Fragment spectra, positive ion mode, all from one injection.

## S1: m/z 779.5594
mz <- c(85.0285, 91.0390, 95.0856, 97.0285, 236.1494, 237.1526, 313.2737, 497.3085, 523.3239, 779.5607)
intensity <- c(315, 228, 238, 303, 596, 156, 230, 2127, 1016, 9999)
Low-mass fragments fit 97.0285 C5H5O2+, 95.0856 C7H11+, 91.0390 C3H7O3+, 85.0285 C4H5O2+. Formula: undetermined. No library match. RT 12.6 min.

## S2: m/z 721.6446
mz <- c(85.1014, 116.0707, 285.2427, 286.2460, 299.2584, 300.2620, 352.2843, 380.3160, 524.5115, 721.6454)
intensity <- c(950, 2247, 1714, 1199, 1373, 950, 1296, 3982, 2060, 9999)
Low-mass fragments fit 116.0707 C5H10NO2+, 85.1014 C6H13+. Formula: undetermined. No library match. RT 12.6 min.

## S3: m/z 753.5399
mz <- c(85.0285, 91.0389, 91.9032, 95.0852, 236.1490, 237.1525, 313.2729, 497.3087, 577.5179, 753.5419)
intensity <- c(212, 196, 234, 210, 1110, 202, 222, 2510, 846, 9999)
Low-mass fragments fit 95.0852 C7H11+, 91.0389 C3H7O3+, 85.0285 C4H5O2+. Candidate ion formulas, none certain: C38H78N2O10P+, score 0.33. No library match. RT 12.6 min.

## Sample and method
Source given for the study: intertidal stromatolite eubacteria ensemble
Instrument: Q Exactive
Preparation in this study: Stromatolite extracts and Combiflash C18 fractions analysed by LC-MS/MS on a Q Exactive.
Run details: setting: intertidal pool; flag: 10; material: stromatolite
Project: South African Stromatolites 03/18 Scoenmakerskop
